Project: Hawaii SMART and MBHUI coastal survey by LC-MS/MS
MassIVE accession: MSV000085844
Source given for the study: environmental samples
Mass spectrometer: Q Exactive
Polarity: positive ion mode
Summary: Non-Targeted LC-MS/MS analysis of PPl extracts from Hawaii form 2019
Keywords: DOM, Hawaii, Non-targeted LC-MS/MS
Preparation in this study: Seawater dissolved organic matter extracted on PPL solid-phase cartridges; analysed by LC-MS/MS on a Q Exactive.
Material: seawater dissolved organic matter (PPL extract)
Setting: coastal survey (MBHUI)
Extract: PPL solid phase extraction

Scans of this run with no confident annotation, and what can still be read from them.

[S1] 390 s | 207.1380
189.0547:999 207.1372:919[C13H19O2+ precursor] 161.0960:402[C11H13O+ (C2H6O lost)] 123.0806:368[C8H11O+ (C5H8O lost)] 147.1167:333[C11H15+ (C2H4O2 lost)] 189.1272:332[C13H17O+ (H2O lost)] 189.0909:321 149.0961:319[C10H13O+ (C3H6O lost)] 161.1325:304[C12H17+ (CH2O2 lost)] 119.0858:277[C9H11+ (C4H8O2 lost)] 107.0859:261[C8H11+ (C5H8O2 lost)] 133.1013:230[C10H13+ (C3H6O2 lost)] 105.0702:225[C8H9+ (C5H10O2 lost)] 147.0804:197[C10H11O+ (C3H8O lost)] 99.0445:168[C5H7O2+ (C8H12 lost)] 165.1269:164[C11H17O+ (C2H2O lost)] 121.1014:159[C9H13+ (C4H6O2 lost)] 109.0652:155[C7H9O+ (C6H10O lost)]
Interpretation: The ion is C13H19O2+.

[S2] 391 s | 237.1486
237.1482:999[C14H21O3+ precursor] 159.1169:262[C12H15+ (C2H6O3 lost)] 219.1375:193 177.1273:132[C12H17O+ (C2H4O2 lost)] 181.0861:118[C10H13O3+ (C4H8 lost)] 163.0755:109[C10H11O2+ (C4H10O lost)] 173.1325:105[C13H17+ (CH2O2 + H2O lost)] 133.1012:92[C10H13+ (C4H8O3 lost)] 121.0651:84[C8H9O+ (C6H12O2 lost)] 109.0653:81[C7H9O+ (C7H12O2 lost)] 191.1431:79[C13H19O+ (CH2O2 lost)] 191.1063:79[C12H15O2+ (C2H6O lost)] 93.0704:78[C7H9+ (C7H12O3 lost)] 107.0860:78[C8H11+ (C6H10O3 lost)] 105.0704:74[C8H9+ (C6H12O3 lost)] 119.0860:73[C9H11+ (C5H10O3 lost)] 135.0805:70[C9H11O+ (C5H10O2 lost)] 121.1014:69[C9H13+ (C5H8O3 lost)]
Interpretation: Likely formula C14H20O3 ([M+H]+, ion C14H21O3+).

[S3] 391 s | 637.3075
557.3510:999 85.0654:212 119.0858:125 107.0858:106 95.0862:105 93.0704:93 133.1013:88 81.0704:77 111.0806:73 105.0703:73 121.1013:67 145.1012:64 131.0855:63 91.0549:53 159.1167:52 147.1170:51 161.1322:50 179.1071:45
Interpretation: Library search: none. Tentative formulas, best first: C30H53O10S2+ (score 0.25, explains 93%). Low-mass fragments fit 147.1170 C11H15+, 145.1012 C11H13+, 133.1013 C10H13+, 131.0855 C10H11+, 121.1013 C9H13+, 119.0858 C9H11+, 111.0806 C7H11O+, 107.0858 C8H11+, 105.0703 C8H9+, 95.0862 C7H11+, 93.0704 C7H9+, 91.0549 C7H7+, 85.0654 C5H9O+, 81.0704 C6H9+.

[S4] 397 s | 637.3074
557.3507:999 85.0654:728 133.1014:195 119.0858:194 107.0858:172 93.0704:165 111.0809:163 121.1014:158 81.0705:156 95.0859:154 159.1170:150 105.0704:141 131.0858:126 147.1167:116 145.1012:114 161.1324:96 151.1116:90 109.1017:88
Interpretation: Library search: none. Tentative formulas, best first: C30H53O10S2+ (score 0.62, explains 96%). Top candidate: [M+H]+ of C30H52O10S2. If C30H53O10S2+: fragments: 557.3507 C30H53O7S+, 161.1324 C12H17+, 159.1170 C12H15+, 151.1116 C10H15O+, 147.1167 C11H15+, 145.1012 C11H13+, 133.1014 C10H13+, 131.0858 C10H11+, 121.1014 C9H13+, 119.0858 C9H11+, 111.0809 C7H11O+, 109.1017 C8H13+, 107.0858 C8H11+, 105.0704 C8H9+, 95.0859 C7H11+, 93.0704 C7H9+, 85.0654 C5H9O+, 81.0705 C6H9+.

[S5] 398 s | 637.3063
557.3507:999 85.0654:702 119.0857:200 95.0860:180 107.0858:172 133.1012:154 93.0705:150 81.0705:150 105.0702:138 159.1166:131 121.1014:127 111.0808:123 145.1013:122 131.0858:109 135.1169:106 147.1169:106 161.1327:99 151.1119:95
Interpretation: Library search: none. Tentative formulas, best first: C30H53O10S2+ (score 0.13, explains 96%). Losses from the precursor: SO3 to 557.3507. Low-mass fragments fit 161.1327 C12H17+, 151.1119 C10H15O+, 147.1169 C11H15+, 145.1013 C11H13+, 135.1169 C10H15+, 133.1012 C10H13+, 131.0858 C10H11+, 121.1014 C9H13+, 119.0857 C9H11+, 111.0808 C7H11O+, 107.0858 C8H11+, 105.0702 C8H9+, 95.0860 C7H11+, 93.0705 C7H9+, 85.0654 C5H9O+, 81.0705 C6H9+.

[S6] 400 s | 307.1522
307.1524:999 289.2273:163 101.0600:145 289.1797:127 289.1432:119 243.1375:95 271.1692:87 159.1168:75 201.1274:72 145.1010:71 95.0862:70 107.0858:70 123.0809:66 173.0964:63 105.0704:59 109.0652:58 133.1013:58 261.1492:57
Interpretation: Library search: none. No confident formula. Losses from the precursor: H2O to 289.1432, CH2O2 + H2O to 243.1375, C6H10O5 to 145.1010. Low-mass fragments fit 159.1168 C12H15+, 133.1013 C10H13+, 123.0809 C8H11O+, 109.0652 C7H9O+, 107.0858 C8H11+, 105.0704 C8H9+, 101.0600 C5H9O2+, 95.0862 C7H11+.

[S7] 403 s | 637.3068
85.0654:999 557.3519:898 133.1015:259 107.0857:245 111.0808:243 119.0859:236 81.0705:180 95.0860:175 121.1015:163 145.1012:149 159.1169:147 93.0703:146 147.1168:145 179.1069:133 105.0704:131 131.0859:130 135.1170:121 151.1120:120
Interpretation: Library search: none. Tentative formulas, best first: C30H53O10S2+ (score 0.59, explains 100%). Top candidate: [M+H]+ of C30H52O10S2. If C30H53O10S2+: assigned ions: 557.3519 C30H53O7S+, 179.1069 C11H15O2+, 159.1169 C12H15+, 151.1120 C10H15O+, 147.1168 C11H15+, 145.1012 C11H13+, 135.1170 C10H15+, 133.1015 C10H13+, 131.0859 C10H11+, 121.1015 C9H13+, 119.0859 C9H11+, 111.0808 C7H11O+, 107.0857 C8H11+, 105.0704 C8H9+, 95.0860 C7H11+, 93.0703 C7H9+, 85.0654 C5H9O+, 81.0705 C6H9+. Losses from the precursor: SO3 to 557.3519.

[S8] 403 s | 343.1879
131.1068:999[C7H15O2+] 213.0887:411[C7H18O5P+ (C7H14O2 lost)] 343.1905:141[C14H32O7P+ precursor] 103.0756:93[C5H11O2+] 123.0210:75[C3H8O3P+] 89.0604:61[C4H9O2+] 325.1409:56 107.0861:49[C8H11+] 81.0706:47[C6H9+] 93.0706:47[C7H9+] 95.0861:46[C7H11+] 121.1017:44[C9H13+] 157.1014:42[C12H13+ (C2H19O7P lost)] 105.0705:41[C8H9+] 135.0809:40[C9H11O+] 145.1016:39 95.0498:39 119.0859:38
Interpretation: Ion formula probably C14H32O7P+. This ion alone may not settle the call.

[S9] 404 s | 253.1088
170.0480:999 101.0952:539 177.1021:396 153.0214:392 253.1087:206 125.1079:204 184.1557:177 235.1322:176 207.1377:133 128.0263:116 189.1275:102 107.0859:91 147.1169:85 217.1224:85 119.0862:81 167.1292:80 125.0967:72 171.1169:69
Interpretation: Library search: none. No confident formula. Low-mass fragments fit 171.1169 C13H15+, 147.1169 C11H15+, 125.1079 C7H13N2+, 125.0967 C8H13O+, 119.0862 C9H11+, 107.0859 C8H11+.

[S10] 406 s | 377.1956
135.0806:999[C9H11O+] 209.1172:811[C12H17O3+ (C9H12O3 lost)] 377.1939:363[C21H29O6+ precursor] 107.0495:100[C7H7O+] 359.1850:56 93.0705:47[C7H9+] 109.0650:46[C7H9O+] 145.1014:46[C11H13+] 95.0860:40 107.0862:39 105.0705:37 341.1730:37 157.1016:36 133.1015:36 331.1540:34 359.2234:32 359.1466:32
Interpretation: [M+H]+ of C21H28O6; best candidate, uncertain: Bisphenol A bis(2,3-dihydroxypropyl) ether, CC(C)(c1ccc(OCC(O)CO)cc1)c1ccc(OCC(O)CO)cc1.
Candidates for C21H28O6 [M+H]+, with the chance of each: 51% Bisphenol A bis(2,3-dihydroxypropyl) ether, CC(C)(c1ccc(OCC(O)CO)cc1)c1ccc(OCC(O)CO)cc1; 4% CC(C)(c1ccccc1OCC(O)CO)c1ccccc1OCC(O)CO; 45% something else

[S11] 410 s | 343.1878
131.1068:999[C7H15O2+] 213.0886:353[C7H18O5P+ (C7H14O2 lost)] 207.1135:86 343.1915:76[C14H32O7P+ precursor] 123.0208:73[C3H8O3P+] 120.0809:69 89.0603:38
Interpretation: Ion formula probably C14H32O7P+. This ion alone may not settle the call.

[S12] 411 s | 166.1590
166.1591:999[C11H20N+ precursor] 138.0549:155 81.0706:116[C6H9+ (C5H11N lost)] 93.0703:103[C7H9+ (C4H11N lost)] 110.0606:98 107.0859:88[C8H11+ (C3H9N lost)] 149.1328:82[C11H17+ (NH3 lost)] 110.0966:76[C7H12N+ (C4H8 lost)] 82.0656:75[C5H8N+ (C6H12 lost)] 121.1013:72[C9H13+ (C2H7N lost)] 96.0812:63[C6H10N+ (C5H10 lost)] 124.0859:60 124.0755:60 120.0890:53 79.0548:52[C6H7+ (C5H13N lost)] 120.0812:50 95.0859:49[C7H11+ (C4H9N lost)] 83.0861:44[C6H11+ (C5H9N lost)]
Interpretation: The ion is C11H20N+. Possibly formed in the source.

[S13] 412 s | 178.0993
178.0994:999[C8H17ClNO+ precursor] 97.1017:743[C7H13+ (CH4ClNO lost)] 83.0862:534[C6H11+ (C2H6ClNO lost)] 125.0963:341 100.1125:124[C6H14N+ (C2H3ClO lost)] 107.0859:113 94.0656:110 86.0607:106[C4H8NO+ (C4H9Cl lost)] 142.1227:105[C8H16NO+ (HCl lost)] 100.0761:84[C5H10NO+ (C3H7Cl lost)] 81.0705:54[C6H9+ (C2H8ClNO lost)] 79.0548:44[C6H7+ (C2H10ClNO lost)] 91.0548:42 124.1122:29 83.0498:26 88.0762:23
Interpretation: [M+H]+ of C8H16ClNO; best candidate, uncertain: 8-chlorooctanamide, NC(=O)CCCCCCCCl. Class: Fatty Acyls.
Candidates for C8H16ClNO [M+H]+, with the chance of each: 64% 8-chlorooctanamide, NC(=O)CCCCCCCCl; 36% something else

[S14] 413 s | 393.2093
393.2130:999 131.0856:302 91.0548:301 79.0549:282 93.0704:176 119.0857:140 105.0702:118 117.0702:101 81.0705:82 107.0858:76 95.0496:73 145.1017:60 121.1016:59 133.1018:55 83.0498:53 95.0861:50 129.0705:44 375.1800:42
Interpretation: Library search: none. Tentative formulas, best first: C22H33O4S+ (score 0.76, explains 97%); C16H34NaO9+ (score 0.16, explains 97%). Top candidate: [M+H]+ of C22H32O4S. If C22H33O4S+: fragment formulas: 145.1017 C11H13+, 133.1018 C10H13+, 131.0856 C10H11+, 129.0705 C10H9+, 121.1016 C9H13+, 119.0857 C9H11+, 117.0702 C9H9+, 107.0858 C8H11+, 105.0702 C8H9+, 95.0861 C7H11+, 95.0496 C6H7O+, 93.0704 C7H9+, 91.0548 C7H7+, 83.0498 C5H7O+, 81.0705 C6H9+, 79.0549 C6H7+.

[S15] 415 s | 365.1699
235.0705:999[C7H17NaO5P+ (C7H14O2 lost)] 171.0992:411[C7H16NaO3+ (C7H15O4P lost)] 365.1664:290 104.9717:117[H3NaO3P+] 347.1856:58 249.0868:54[C8H19NaO5P+ (C6H12O2 lost)] 329.1754:42 209.0784:39 135.0807:39 145.1016:36 107.0859:34 153.0891:33 159.1170:32
Interpretation: Likely formula C14H31O7P ([M+Na]+, ion C14H31NaO7P+).

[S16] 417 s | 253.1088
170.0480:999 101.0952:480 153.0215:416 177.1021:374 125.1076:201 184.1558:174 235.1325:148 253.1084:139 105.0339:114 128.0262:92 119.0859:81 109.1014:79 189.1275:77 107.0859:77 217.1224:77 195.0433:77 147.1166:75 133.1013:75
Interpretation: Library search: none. Tentative formulas, best first: C14H13N4O+ (score 0.25, explains 68%). Low-mass fragments fit 133.1013 C10H13+, 125.1076 C7H13N2+, 119.0859 C9H11+, 109.1014 C8H13+, 107.0859 C8H11+.

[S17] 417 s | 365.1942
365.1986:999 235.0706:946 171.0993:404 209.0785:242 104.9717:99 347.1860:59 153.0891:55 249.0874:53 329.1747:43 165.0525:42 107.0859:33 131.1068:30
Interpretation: The ion is C20H29O6+. This scan alone may not settle the call. Some main peaks are unassigned, so the spectrum may be mixed.

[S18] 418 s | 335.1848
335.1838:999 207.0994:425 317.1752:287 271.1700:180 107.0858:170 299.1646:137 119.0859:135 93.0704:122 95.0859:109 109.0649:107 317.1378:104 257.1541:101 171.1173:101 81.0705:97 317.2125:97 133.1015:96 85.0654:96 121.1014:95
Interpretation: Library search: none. No confident formula. Losses from the precursor: H2O to 317.1752, 2 H2O to 299.1646, CH2O2 + H2O to 271.1700. Low-mass fragments fit 171.1173 C13H15+, 133.1015 C10H13+, 121.1014 C9H13+, 119.0859 C9H11+, 109.0649 C7H9O+, 107.0858 C8H11+, 95.0859 C7H11+, 93.0704 C7H9+, 85.0654 C5H9O+, 81.0705 C6H9+.

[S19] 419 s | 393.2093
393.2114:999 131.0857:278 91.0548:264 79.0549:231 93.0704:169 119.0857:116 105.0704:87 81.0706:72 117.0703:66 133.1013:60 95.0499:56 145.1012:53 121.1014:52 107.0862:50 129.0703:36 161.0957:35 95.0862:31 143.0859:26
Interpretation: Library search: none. Tentative formulas, best first: C22H33O4S+ (score 0.28, explains 94%); C16H34NaO9+ (score 0.10, explains 94%). Low-mass fragments fit 145.1012 C11H13+, 143.0859 C11H11+, 133.1013 C10H13+, 131.0857 C10H11+, 129.0703 C10H9+, 121.1014 C9H13+, 119.0857 C9H11+, 117.0703 C9H9+, 107.0862 C8H11+, 105.0704 C8H9+, 95.0862 C7H11+, 95.0499 C6H7O+, 93.0704 C7H9+, 91.0548 C7H7+, 81.0706 C6H9+, 79.0549 C6H7+.

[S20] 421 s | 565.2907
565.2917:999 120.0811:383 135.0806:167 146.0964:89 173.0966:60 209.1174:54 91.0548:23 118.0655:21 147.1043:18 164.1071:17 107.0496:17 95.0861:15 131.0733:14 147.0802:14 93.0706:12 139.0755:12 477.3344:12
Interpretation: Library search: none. Tentative formulas, best first: C32H41N2O7+ (score 0.47, explains 88%). Low-mass fragments fit 146.0964 C10H12N+, 135.0806 C9H11O+, 120.0811 C8H10N+, 118.0655 C8H8N+, 91.0548 C7H7+.

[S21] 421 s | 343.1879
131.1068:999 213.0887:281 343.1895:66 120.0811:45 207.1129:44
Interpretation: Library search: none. Tentative formulas, best first: C14H32O7P+ (score 0.66, explains 74%); C19H28NaO4+ (score 0.19, explains 74%). Top candidate: [M+H]+ of C14H31O7P. If C14H32O7P+: assigned ions: 213.0887 C7H18O5P+, 131.1068 C7H15O2+.

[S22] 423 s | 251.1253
251.1255:999[C12H20NaO4+ precursor] 233.1534:101 205.1225:90 159.1171:67[C12H15+ (H5NaO4 lost)] 233.1174:66 145.1013:53[C11H13+ (CH7NaO4 lost)] 107.0858:53[C8H11+ (C4H9NaO4 lost)] 83.0498:52[C5H7O+ (C7H13NaO3 lost)] 133.1015:50[C10H13+ (C2H7NaO4 lost)] 177.1277:50[C12H17O+ (H3NaO3 lost)] 173.1325:49 121.1014:47[C9H13+ (C3H7NaO4 lost)] 215.1428:47 93.0702:46[C7H9+ (C5H11NaO4 lost)] 105.0704:44[C8H9+ (C4H11NaO4 lost)] 95.0860:44[C7H11+ (C5H9NaO4 lost)] 123.0805:44[C8H11O+ (C4H9NaO3 lost)] 187.1122:43
Interpretation: Likely formula C12H20O4 ([M+Na]+, ion C12H20NaO4+).

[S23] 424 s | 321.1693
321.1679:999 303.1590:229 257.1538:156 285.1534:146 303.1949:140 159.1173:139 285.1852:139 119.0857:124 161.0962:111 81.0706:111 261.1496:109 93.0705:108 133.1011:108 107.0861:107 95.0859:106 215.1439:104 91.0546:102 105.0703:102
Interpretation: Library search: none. No confident formula. Losses from the precursor: H2O to 303.1590, C2H4O2 to 261.1496, CH2O2 + H2O to 257.1538, C6H10O5 to 159.1173. Low-mass fragments fit 159.1173 C12H15+, 133.1011 C10H13+, 119.0857 C9H11+, 107.0861 C8H11+, 105.0703 C8H9+, 95.0859 C7H11+, 93.0705 C7H9+, 91.0546 C7H7+, 81.0706 C6H9+.

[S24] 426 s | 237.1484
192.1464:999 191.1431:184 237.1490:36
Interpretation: Likely formula C14H20O3 ([M+H]+, ion C14H21O3+). Some main peaks are unassigned, so the spectrum may be mixed.

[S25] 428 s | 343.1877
131.1069:999[C7H15O2+] 213.0888:283[C10H9N6+ (C7H14O2 lost)] 343.1902:138[C17H23N6O2+ precursor] 81.0706:41[C6H9+] 107.0862:30
Interpretation: Ion formula probably C17H23N6O2+. The call may need more than this one scan.
Candidates for C17H22N6O2 [M+H]+, with the chance of each: 18% NC(N)=NCCCC1NC(=O)C(Cc2c[nH]c3ccccc23)NC1=O; 82% something else
